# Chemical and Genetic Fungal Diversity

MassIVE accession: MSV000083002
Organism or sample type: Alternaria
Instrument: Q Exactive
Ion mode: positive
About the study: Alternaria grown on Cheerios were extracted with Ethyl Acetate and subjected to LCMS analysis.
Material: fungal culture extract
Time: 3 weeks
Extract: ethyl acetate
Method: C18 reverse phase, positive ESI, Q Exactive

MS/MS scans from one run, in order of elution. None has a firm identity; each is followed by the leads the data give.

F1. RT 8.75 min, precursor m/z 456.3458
(69.0699 35) C5H9+|(81.0697 15) C6H9+|(95.0853 14) C7H11+|(109.1010 12) C8H13+|(115.0752 13) C6H11O2+|(121.1010 13) C9H13+|(135.1168 13) C10H15+|(147.1165 18) C11H15+|(161.1322 19) C12H17+|(215.1785 18) C16H23+|(253.1945 36) C19H25+|(271.2053 27) C19H27O+|(283.2416 23) C21H31+|(379.2978 17) C27H39O+ loss of C2H7NO2|(397.3091 100) C27H41O2+ loss of C2H5NO|(398.3121 18)|(415.3196 81) C27H43O3+ loss of C2H3N|(416.3234 17)
-> Ion formula probably C29H46NO3+.

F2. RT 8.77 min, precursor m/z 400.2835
(95.0854 14) C7H11+|(119.0853 13) C9H11+|(145.1009 15) C11H13+|(149.1322 15) C11H17+|(156.1016 48) C8H14NO2+|(168.1015 17) C9H14NO2+|(170.1172 15) C9H16NO2+|(182.1172 20) C10H16NO2+|(187.1478 23) C14H19+|(196.1329 15) C11H18NO2+|(200.0914 80)|(201.1633 31) C15H21+|(203.1790 18) C15H23+|(214.1069 29)|(219.2103 14) C16H27+|(382.2746 67) C25H36NO2+ loss of H2O|(383.2780 13)|(400.2845 100) C25H38NO3+ (precursor)
-> C25H38NO3+; most likely C25H37NO3 as [M+H]+. No structure assigned.
Structure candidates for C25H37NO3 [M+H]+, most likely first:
- CC=C(C)C1C(C)=CC2CCCC(C)C2C1C(=O)C1=C(O)C(C(C)C)N(C)C1=O (42%)
- CC=C(C)C1C(C)=CC2CCCC(C)C2C1C(O)=C1C(=O)NC(C(C)CC)C1=O (in silico) (4%)
- other (54%)

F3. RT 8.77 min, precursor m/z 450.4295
(57.0701 6) C4H9+|(69.0699 10) C5H9+|(72.0443 5) C3H6NO+|(81.0698 6) C6H9+|(87.0439 23) C4H7O2+|(102.0912 25) C5H12NO+|(110.0963 6) C7H12N+|(128.1068 64) C7H14NO+|(189.0907 6)|(311.2936 85) C20H39O2+|(312.2970 11)|(368.3513 100) C23H46NO2+ loss of C6H10|(369.3546 14)|(394.3669 98) C25H48NO2+ loss of C4H8|(395.3706 15)|(409.3091 25)|(410.3129 6)|(450.4296 33) C29H56NO2+ (precursor)
-> The ion is C29H56NO2+. A better scan would help confirm this.

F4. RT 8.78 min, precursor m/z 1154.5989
(107.0489 12) C7H7O+|(133.0646 7) C9H9O+|(135.0802 100) C9H11O+|(136.0835 4)|(173.0957 19) C12H13O+|(191.1063 6) C12H15O2+|(285.1479 30) C18H21O3+|(325.1790 36) C21H25O3+|(326.1826 4)|(457.2359 3)|(569.2883 10)|(609.3185 11)|(853.4278 6) C54H61O9+|(893.4586 6) C57H65O9+|(1137.5701 5) C72H81O12+ loss of NH3
-> Ion formula probably C72H84NO12+. This ion alone may not settle the call.

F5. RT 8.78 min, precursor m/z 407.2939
(55.0545 13) C4H7+|(57.0701 14) C4H9+|(69.0698 70) C5H9+|(81.0698 16) C6H9+|(83.0854 50) C6H11+|(95.0854 20) C7H11+|(107.0853 16) C8H11+|(109.1009 15) C8H13+|(133.1010 13) C10H13+|(154.0495 68)|(173.0957 23) C12H13O+|(199.1113 14) C14H15O+|(203.1791 13) C15H23+|(210.1122 56)|(211.1123 12) C15H15O+|(265.1580 12) C19H21O+|(389.2831 16) C28H37O+ loss of H2O|(407.2934 100) C28H39O2+ (precursor)
-> Ion formula probably C28H39O2+. A better scan would help confirm this.

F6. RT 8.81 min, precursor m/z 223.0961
(111.0438 41) C6H7O2+|(145.0646 10) C10H9O+ loss of C2H6O3|(155.9744 26)|(156.9823 9)|(159.9687 7)|(177.0906 6) C11H13O2+ loss of CH2O2|(177.9560 23)|(178.9904 11)|(181.0855 100) C10H13O3+ loss of C2H2O|(181.9877 6)|(182.1169 19)|(182.9846 8)|(183.1011 7)|(191.0699 9) C11H11O3+ loss of CH4O|(200.0912 6)|(200.9720 52)|(205.0853 11) C12H13O3+ loss of H2O|(223.0958 99) C12H15O4+ (precursor)
-> C12H15O4+; most likely C12H14O4 as [M+H]+. No structure assigned.

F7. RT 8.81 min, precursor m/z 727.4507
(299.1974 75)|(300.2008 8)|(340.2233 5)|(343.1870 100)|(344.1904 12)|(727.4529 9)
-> Ion formula probably C39H69KNaO8+. This ion alone may not settle the call.

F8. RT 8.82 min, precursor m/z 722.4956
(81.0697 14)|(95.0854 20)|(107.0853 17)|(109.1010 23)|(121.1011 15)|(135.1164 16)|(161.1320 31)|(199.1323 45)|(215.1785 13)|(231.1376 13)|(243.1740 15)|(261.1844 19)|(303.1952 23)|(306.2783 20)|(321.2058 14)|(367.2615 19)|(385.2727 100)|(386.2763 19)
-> Ranked ion formulas (unconfirmed): C37H73NO10P+, score 0.78. If C37H73NO10P+: fragment formulas: 385.2727 C25H37O3+, 321.2058 C19H29O4+, 306.2783 C20H36NO+, 303.1952 C19H27O3+, 261.1844 C17H25O2+, 243.1740 C17H23O+, 231.1376 C15H19O2+, 215.1785 C16H23+, 199.1323 C11H19O3+, 161.1320 C12H17+, 135.1164 C10H15+, 121.1011 C9H13+, 109.1010 C8H13+, 107.0853 C8H11+, 95.0854 C7H11+, 81.0697 C6H9+.

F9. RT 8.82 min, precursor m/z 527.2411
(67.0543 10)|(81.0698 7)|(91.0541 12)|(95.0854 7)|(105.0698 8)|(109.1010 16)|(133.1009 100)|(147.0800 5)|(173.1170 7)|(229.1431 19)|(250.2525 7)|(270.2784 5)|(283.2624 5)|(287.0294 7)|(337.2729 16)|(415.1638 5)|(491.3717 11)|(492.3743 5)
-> Fragments with one fitting formula: 173.1170 C9H17O3+, 133.1009 C10H13+, 109.1010 C8H13+, 105.0698 C8H9+, 95.0854 C7H11+, 91.0541 C7H7+, 81.0698 C6H9+, 67.0543 C5H7+. Ranked ion formulas (unconfirmed): C25H39N2O8S+, score 0.44.

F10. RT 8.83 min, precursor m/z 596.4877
(62.0603 5) C2H8NO+|(81.0698 16) C6H9+|(84.0806 6) C5H10N+|(95.0853 4) C7H11+|(102.0912 34) C5H12NO+|(123.1166 38) C9H15+|(294.2425 3)|(339.3249 44) C22H43O2+|(340.3280 5)|(396.3826 100) C25H50NO2+|(397.3859 16)|(422.3979 5) C27H52NO2+|(596.4871 68) C35H66NO6+ (precursor)
-> C35H66NO6+; most likely C35H65NO6 as [M+H]+. No structure assigned. Class: Fatty Acyls.
Structure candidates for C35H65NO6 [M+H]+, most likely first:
- CCCCCCCCCCCCCCCCCCCC(=O)OCCN1C(C)(C)CC(OC(=O)CCC(=O)O)CC1(C)C (in silico) (15%)
- other (85%)

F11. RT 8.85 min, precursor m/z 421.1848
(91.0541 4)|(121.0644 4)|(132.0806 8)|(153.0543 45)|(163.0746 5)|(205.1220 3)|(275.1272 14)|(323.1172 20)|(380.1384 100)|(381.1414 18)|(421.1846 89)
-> C22H29O8+; most likely C22H28O8 as [M+H]+. No structure assigned.

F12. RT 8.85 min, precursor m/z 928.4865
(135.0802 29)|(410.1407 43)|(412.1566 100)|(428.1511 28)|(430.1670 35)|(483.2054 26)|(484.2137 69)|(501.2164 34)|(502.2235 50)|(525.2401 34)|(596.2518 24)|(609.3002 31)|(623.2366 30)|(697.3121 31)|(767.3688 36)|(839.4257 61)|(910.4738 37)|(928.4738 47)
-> Precursor loses H2O to 910.4738. Fragments with one fitting formula: 135.0802 C9H11O+.

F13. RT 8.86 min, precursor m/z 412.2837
(69.0699 10) C5H9+|(109.1010 5) C8H13+|(143.0853 9) C11H11+|(170.1173 18) C9H16NO2+|(182.1173 68) C10H16NO2+|(196.0964 11) C10H14NO3+|(196.1330 7) C11H18NO2+|(201.1634 5) C15H21+|(213.1634 15) C16H21+|(214.1070 100)|(215.1104 7)|(217.1946 8) C16H25+|(224.1642 6) C13H22NO2+|(225.1635 10) C17H21+|(231.1740 10) C16H23O+|(384.2894 9) C25H38NO2+ loss of CO|(394.2732 28) C26H36NO2+ loss of H2O|(412.2834 59) C26H38NO3+ (precursor)
-> The ion is C26H38NO3+. Class: Prenol lipids.

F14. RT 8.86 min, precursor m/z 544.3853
(133.1010 37) C10H13+|(147.0801 17) C10H11O+|(175.0751 43) C11H11O2+|(177.0894 41)|(193.0853 25) C11H13O3+|(195.0648 32) C10H11O4+|(203.0700 34) C12H11O3+|(221.0806 73) C12H13O4+|(223.0955 20) C12H15O4+|(239.0910 13) C12H15O5+|(249.1480 20) C15H21O3+|(267.0860 32) C13H15O6+|(277.1430 100) C16H21O4+|(295.1538 12) C16H23O5+|(323.1480 19)|(351.2157 34)|(425.2893 38) C24H41O6+|(453.2829 17)
-> Ion formula probably C29H54NO8+.

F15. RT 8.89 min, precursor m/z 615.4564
(67.0543 3) C5H7+|(69.0698 3) C5H9+|(81.0697 4) C6H9+|(83.0852 2) C6H11+|(93.0698 2) C7H9+|(95.0856 4) C7H11+|(109.1009 3) C8H13+|(119.0853 2) C9H11+|(121.1006 2) C9H13+|(135.1167 2) C10H15+|(161.1318 1)|(335.2213 4) C20H31O4+|(337.2343 37) C18H34NaO4+|(338.2371 4)|(615.4568 100) C36H64NaO6+ (precursor)
-> C36H64NaO6+; most likely C36H64O6 as [M+Na]+. No structure assigned. A better scan would help confirm this.

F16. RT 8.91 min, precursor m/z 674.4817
(55.0545 13) C4H7+|(69.0699 13) C5H9+|(83.0854 46) C6H11+|(95.0855 15) C7H11+|(97.1011 30) C7H13+|(111.0804 27) C7H11O+|(125.0960 44) C8H13O+|(157.0857 19) C8H13O3+|(175.0963 54) C8H15O4+|(184.0730 23) C9H12O4+•|(189.1119 59) C9H17O4+|(213.1118 95) C11H17O4+|(227.1275 100) C12H19O4+|(383.2055 86)|(401.2163 63) C20H33O8+|(469.3511 36) C27H49O6+|(483.3670 45) C28H51O6+|(639.4457 39) C36H63O9+ loss of H2O + NH3
-> Ion formula probably C36H68NO10+.

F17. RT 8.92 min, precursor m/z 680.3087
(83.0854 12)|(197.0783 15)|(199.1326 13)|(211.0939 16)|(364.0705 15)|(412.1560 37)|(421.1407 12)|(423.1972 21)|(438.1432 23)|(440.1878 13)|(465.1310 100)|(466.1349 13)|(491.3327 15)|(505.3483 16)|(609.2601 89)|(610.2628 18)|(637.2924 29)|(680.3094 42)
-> Fragments with one fitting formula: 83.0854 C6H11+.

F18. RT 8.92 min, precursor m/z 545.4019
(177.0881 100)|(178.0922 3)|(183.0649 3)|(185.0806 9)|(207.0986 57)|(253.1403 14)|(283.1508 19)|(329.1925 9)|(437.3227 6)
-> Ranked ion formulas (unconfirmed): C28H58NaO8+, score 0.12.

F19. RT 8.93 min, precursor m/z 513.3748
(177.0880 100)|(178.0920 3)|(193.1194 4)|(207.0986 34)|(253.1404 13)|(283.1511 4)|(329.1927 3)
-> Unknown.

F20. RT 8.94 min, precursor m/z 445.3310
(57.0701 23) C4H9+|(69.0699 100) C5H9+|(81.0698 19) C6H9+|(83.0854 32) C6H11+|(95.0854 20) C7H11+|(105.0698 16) C8H9+|(107.0854 18) C8H11+|(145.1009 19) C11H13+|(161.1322 30) C12H17+|(170.1173 20)|(214.1069 77)|(343.2623 99) C23H35O2+|(344.2653 15)|(393.3144 21)|(409.2711 25)|(410.2692 18)|(426.3020 15)|(428.2783 21)
-> Ion formula probably C28H45O4+.

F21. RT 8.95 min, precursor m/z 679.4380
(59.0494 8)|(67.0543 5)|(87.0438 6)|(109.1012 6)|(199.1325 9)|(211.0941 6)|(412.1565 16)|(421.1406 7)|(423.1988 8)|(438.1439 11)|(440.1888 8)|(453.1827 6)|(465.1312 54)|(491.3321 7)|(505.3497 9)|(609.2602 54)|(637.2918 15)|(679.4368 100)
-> The ion is C36H64NaO10+. A better scan would help confirm this. Much of the strong signal is not assigned to this ion.

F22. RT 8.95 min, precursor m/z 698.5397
(89.0596 13) C4H9O2+|(133.0858 9) C6H13O3+|(311.2939 100) C20H39O2+|(312.2973 12)
-> [M+NH4]+ of C36H72O11; probably CCCCCCCCCCCCCCCCCC(=O)OCCOCCOCCOCCOCCOCCOCCOCCOCCO or a near isomer. Class: Fatty Acyls.
Structure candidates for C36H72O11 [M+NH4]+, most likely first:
- CCCCCCCCCCCCCCCCCC(=O)OCCOCCOCCOCCOCCOCCOCCOCCOCCO (74%)
- other (26%)

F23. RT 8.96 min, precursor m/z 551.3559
(57.0701 8) C4H9+|(69.0699 3) C5H9+|(71.0855 7) C5H11+|(81.0697 3) C6H9+|(83.0853 3) C6H11+|(85.1011 3) C6H13+|(87.0440 6) C4H7O2+|(89.0595 3)|(95.0854 5) C7H11+|(109.1010 3) C8H13+|(139.0752 4) C8H11O2+|(167.0700 4) C9H11O3+|(170.1537 7)|(185.0806 13) C9H13O4+|(379.2087 2) C19H32NaO6+|(491.3340 3) C27H48NaO6+ loss of C2H4O2|(495.2932 3) C25H44NaO8+ loss of C4H8|(551.3546 100) C29H52NaO8+ (precursor)
-> C29H52NaO8+; most likely C29H52O8 as [M+Na]+. No structure assigned. A better scan would help confirm this.
Structure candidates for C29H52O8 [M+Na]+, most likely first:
- CCCCCCC(C)(C)c1ccc(OCCOCCOCCOCCOCCOCCOCCO)cc1 (11%)
- other (89%)

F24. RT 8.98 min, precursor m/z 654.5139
(89.0595 10)|(133.0858 6)|(311.2937 100) C20H39O2+|(312.2971 12)
-> [M+NH4]+ of C34H68O10; probably CCCCCCCCCCCCCCCCCC(=O)OCCOCCOCCOCCOCCOCCOCCOCCO or a near isomer. Class: Fatty Acyls.
Structure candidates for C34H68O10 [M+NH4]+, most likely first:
- CCCCCCCCCCCCCCCCCC(=O)OCCOCCOCCOCCOCCOCCOCCOCCO (74%)
- other (26%)

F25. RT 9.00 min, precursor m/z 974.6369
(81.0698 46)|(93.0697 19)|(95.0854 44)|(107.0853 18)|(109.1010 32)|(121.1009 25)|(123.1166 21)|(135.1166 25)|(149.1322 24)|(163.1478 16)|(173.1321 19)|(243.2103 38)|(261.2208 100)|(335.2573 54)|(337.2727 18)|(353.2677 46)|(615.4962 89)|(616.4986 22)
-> Fragments with one fitting formula: 173.1321 C13H17+, 163.1478 C12H19+, 149.1322 C11H17+, 135.1166 C10H15+, 123.1166 C9H15+, 121.1009 C9H13+, 109.1010 C8H13+, 107.0853 C8H11+, 95.0854 C7H11+, 93.0697 C7H9+, 81.0698 C6H9+.
